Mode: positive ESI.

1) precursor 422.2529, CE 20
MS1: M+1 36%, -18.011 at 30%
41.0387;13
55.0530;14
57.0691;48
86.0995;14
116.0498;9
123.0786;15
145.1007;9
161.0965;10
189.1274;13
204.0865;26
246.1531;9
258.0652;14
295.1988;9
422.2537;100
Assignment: Low-mass fragments fit 145.1007 C11H13+, 57.0691 C4H9+, 41.0387 C3H5+. Retention time: 11.9 min.

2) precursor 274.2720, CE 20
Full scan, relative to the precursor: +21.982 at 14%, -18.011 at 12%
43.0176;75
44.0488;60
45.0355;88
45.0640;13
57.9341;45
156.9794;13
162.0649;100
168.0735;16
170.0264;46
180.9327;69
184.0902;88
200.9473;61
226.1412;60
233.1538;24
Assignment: Low-mass fragments fit 44.0488 C2H6N+, 43.0176 C2H3O+. Retention time: 11.9 min.

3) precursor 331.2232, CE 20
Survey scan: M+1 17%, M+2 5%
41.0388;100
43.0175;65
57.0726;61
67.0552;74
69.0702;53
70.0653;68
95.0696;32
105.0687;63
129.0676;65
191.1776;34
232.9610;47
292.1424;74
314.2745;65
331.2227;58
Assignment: Low-mass fragments fit 70.0653 C4H8N+, 69.0702 C5H9+, 43.0175 C2H3O+, 41.0388 C3H5+. Possible markers: 70.0653 (proline immonium). Retention time: 11.8 min.

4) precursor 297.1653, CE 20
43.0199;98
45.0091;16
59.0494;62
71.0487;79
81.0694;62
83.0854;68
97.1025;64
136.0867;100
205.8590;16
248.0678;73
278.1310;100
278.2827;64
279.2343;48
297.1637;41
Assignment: Low-mass fragments fit 136.0867 C7H10N3+, 83.0854 C6H11+, 81.0694 C6H9+, 71.0487 C4H7O+, 59.0494 C3H7O+. Retention time: 11.9 min.

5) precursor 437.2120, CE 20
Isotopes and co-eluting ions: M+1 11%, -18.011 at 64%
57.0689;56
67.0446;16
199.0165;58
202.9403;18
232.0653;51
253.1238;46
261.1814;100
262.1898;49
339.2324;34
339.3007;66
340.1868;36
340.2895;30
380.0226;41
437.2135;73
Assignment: Ion formula probably C21H34NaO8+. Another ion of the same compound would help confirm this. Retention time: 11.8 min.

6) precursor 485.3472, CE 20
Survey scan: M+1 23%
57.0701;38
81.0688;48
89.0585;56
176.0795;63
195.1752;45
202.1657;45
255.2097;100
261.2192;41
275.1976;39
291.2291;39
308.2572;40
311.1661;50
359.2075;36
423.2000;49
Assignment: Ion formula probably C27H49O7+. A better scan would help confirm this. Retention time: 11.9 min.

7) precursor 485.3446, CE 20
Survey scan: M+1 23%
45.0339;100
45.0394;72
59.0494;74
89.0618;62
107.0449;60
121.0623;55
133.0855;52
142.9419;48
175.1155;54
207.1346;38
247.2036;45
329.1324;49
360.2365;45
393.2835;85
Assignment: Low-mass fragments fit 133.0855 C6H13O3+, 59.0494 C3H7O+, 45.0339 C2H5O+. Possible markers: 133.0855 (polyethylene glycol unit). Retention time: 11.9 min.

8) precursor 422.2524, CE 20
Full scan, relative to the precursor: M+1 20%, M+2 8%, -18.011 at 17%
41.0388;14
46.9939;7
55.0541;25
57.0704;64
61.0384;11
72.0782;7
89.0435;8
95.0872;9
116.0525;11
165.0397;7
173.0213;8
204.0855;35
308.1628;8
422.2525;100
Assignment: Low-mass fragments fit 55.0541 C4H7+, 41.0388 C3H5+. Retention time: 11.9 min.

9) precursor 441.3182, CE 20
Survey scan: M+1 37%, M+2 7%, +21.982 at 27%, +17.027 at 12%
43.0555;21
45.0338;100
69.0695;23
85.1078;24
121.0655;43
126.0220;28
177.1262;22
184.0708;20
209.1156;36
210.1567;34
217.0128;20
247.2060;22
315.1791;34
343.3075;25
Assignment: Low-mass fragments fit 69.0695 C5H9+, 45.0338 C2H5O+. Retention time: 11.9 min.

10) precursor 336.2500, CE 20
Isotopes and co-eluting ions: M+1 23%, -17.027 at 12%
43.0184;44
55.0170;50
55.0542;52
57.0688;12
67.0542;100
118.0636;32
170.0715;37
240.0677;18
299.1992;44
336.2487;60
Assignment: Low-mass fragments fit 67.0542 C5H7+, 55.0542 C4H7+, 55.0170 C3H3O+. Retention time: 11.8 min.

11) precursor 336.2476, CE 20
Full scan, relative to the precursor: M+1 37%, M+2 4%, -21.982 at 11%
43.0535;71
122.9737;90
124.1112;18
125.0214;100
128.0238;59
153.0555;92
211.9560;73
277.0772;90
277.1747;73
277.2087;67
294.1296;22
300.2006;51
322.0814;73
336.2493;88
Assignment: Precursor loses C3H9N to 277.1747. Low-mass fragments fit 124.1112 C8H14N+, 43.0535 C3H7+. Retention time: 11.9 min.

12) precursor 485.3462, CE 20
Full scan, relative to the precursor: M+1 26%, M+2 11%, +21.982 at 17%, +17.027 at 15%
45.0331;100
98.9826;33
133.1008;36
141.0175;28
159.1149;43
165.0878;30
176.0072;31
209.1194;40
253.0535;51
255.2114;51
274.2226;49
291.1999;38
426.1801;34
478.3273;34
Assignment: Ion formula probably C27H49O7+. A better scan would help confirm this. Some main peaks are unassigned, so the spectrum may be mixed. Retention time: 11.8 min.

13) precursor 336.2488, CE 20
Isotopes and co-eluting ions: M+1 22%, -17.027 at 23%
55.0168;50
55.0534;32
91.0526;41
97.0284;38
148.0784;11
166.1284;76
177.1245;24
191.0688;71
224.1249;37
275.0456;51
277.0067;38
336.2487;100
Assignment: Low-mass fragments fit 97.0284 C5H5O2+, 55.0534 C4H7+. Retention time: 11.9 min.

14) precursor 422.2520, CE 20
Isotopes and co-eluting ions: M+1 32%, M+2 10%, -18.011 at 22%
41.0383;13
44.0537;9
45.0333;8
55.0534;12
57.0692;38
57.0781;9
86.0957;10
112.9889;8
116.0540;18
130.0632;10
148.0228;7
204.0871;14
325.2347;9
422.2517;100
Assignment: Low-mass fragments fit 86.0957 C5H12N+, 57.0692 C4H9+, 45.0333 C2H5O+, 41.0383 C3H5+. Possible markers: 86.0957 (leucine or isoleucine immonium). Retention time: 11.9 min.

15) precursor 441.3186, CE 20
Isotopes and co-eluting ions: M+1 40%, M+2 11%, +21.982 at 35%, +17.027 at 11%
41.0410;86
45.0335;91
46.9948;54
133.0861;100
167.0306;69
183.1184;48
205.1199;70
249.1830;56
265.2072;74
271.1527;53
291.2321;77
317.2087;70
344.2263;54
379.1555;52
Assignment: Low-mass fragments fit 45.0335 C2H5O+. Retention time: 11.8 min.

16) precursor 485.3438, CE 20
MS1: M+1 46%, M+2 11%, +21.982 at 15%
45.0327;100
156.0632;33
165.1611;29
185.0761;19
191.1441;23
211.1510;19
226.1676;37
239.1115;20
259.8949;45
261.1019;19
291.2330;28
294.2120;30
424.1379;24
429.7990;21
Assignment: Ion formula probably C27H49O7+. A better scan would help confirm this. Some main peaks are unassigned, so the spectrum may be mixed. Retention time: 11.9 min.

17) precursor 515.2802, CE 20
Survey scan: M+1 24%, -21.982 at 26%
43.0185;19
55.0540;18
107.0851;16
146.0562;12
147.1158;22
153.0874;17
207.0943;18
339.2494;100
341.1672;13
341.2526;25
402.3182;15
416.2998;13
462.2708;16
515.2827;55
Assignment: Precursor loses C6H8O6 to 339.2494. Low-mass fragments fit 147.1158 C11H15+, 107.0851 C8H11+, 55.0540 C4H7+. Retention time: 11.9 min.

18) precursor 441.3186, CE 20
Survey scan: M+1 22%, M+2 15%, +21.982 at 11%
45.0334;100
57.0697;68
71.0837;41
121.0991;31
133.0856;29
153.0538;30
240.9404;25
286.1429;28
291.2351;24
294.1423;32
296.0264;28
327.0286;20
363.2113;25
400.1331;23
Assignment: Low-mass fragments fit 153.0538 C8H9O3+, 133.0856 C6H13O3+, 57.0697 C4H9+, 45.0334 C2H5O+. Possible markers: 133.0856 (polyethylene glycol unit). Retention time: 11.9 min.

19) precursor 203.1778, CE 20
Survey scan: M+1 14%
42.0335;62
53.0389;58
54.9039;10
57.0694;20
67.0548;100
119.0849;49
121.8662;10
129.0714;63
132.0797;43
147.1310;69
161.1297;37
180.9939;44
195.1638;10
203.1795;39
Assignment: Low-mass fragments fit 119.0849 C9H11+, 57.0694 C4H9+, 53.0389 C4H5+. Retention time: 11.8 min.

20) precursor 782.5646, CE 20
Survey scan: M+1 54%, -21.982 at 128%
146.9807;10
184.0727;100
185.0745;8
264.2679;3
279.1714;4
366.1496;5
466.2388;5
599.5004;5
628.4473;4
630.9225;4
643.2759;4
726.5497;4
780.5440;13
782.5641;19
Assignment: C44H81NO8P+; most likely C44H80NO8P as [M+H]+. No structure assigned. Class: Glycerophospholipids. A better scan would help confirm this. Retention time: 11.9 min.
Peaks: 184.0727 = C5H15NO4P+; 279.1714 = C13H28O4P+; 599.5004 = C39H67O4+ loss of C5H14NO4P; 782.5641 = C44H81NO8P+ (precursor)

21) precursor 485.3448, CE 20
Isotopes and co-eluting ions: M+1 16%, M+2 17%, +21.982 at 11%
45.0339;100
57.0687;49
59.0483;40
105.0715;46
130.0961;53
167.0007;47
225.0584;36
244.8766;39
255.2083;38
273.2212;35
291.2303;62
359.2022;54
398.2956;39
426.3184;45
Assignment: Ion formula probably C27H49O7+. A better scan would help confirm this. Some main peaks are unassigned, so the spectrum may be mixed. Retention time: 11.9 min.

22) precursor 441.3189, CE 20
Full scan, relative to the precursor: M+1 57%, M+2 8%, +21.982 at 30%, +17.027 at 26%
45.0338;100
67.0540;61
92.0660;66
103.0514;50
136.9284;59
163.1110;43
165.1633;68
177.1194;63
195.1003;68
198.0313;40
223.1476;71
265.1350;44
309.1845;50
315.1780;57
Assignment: Formula candidates: C25H45O6+, score 0.54. If right, neutral C25H44O6, [M+H]+. If C25H45O6+: main product ions: 315.1780 C16H27O6+, 223.1476 C17H19+, 195.1003 C11H15O3+, 165.1633 C12H21+, 163.1110 C11H15O+, 67.0540 C5H7+, 45.0338 C2H5O+. Retention time: 11.9 min.

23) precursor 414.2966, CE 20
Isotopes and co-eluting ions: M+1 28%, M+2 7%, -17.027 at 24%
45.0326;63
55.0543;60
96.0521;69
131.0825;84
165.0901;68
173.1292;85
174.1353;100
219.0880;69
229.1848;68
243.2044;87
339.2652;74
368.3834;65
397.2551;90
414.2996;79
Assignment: Precursor loses C2H5NO2 to 339.2652. Low-mass fragments fit 55.0543 C4H7+. Retention time: 11.9 min.

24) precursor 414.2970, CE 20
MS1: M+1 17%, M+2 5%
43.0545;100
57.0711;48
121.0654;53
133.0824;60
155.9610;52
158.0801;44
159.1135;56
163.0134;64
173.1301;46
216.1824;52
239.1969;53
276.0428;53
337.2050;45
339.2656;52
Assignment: Precursor loses C2H5NO2 to 339.2656. Low-mass fragments fit 43.0545 C3H7+. Retention time: 11.9 min.

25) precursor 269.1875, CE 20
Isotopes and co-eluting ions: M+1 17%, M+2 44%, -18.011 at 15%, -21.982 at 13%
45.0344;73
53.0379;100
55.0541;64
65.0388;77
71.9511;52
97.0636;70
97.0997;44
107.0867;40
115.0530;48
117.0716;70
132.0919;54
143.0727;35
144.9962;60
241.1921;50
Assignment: Precursor loses CO to 241.1921. Low-mass fragments fit 65.0388 C5H5+, 55.0541 C4H7+, 53.0379 C4H5+. Retention time: 11.9 min.

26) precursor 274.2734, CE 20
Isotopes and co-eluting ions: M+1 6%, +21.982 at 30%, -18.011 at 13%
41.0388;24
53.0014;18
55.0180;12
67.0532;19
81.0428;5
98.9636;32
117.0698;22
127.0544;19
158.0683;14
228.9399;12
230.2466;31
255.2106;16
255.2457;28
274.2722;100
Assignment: Low-mass fragments fit 55.0180 C3H3O+, 41.0388 C3H5+. Retention time: 11.9 min.

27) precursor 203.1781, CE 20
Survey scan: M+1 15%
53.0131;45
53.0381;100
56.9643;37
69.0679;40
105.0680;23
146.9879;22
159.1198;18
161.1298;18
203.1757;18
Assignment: Ion formula probably C15H23+. Another ion of the same compound would help confirm this. Some main peaks are unassigned, so the spectrum may be mixed. Retention time: 11.8 min.

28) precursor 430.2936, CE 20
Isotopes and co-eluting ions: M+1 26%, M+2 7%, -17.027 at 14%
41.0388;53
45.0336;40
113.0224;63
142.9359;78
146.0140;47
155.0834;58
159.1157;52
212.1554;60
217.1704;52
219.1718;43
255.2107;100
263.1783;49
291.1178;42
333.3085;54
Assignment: Ion formula probably C26H40NO4+. Retention time: 11.8 min.

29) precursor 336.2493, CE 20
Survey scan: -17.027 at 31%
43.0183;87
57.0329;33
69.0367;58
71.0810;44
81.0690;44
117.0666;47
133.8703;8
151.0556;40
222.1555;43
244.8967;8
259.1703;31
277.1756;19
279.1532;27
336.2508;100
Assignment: [M+Na]+ of C18H35NO3; a weak lead is N-palmitoylglycine, CCCCCCCCCCCCCCCC(=O)NCC(=O)O or something close to it. Retention time: 11.9 min.

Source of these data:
Organism: Homo sapiens
Mass spectrometer: Bruker TIMS tof MS
Material: urine
Extract: FASP residue (concentrate)
Run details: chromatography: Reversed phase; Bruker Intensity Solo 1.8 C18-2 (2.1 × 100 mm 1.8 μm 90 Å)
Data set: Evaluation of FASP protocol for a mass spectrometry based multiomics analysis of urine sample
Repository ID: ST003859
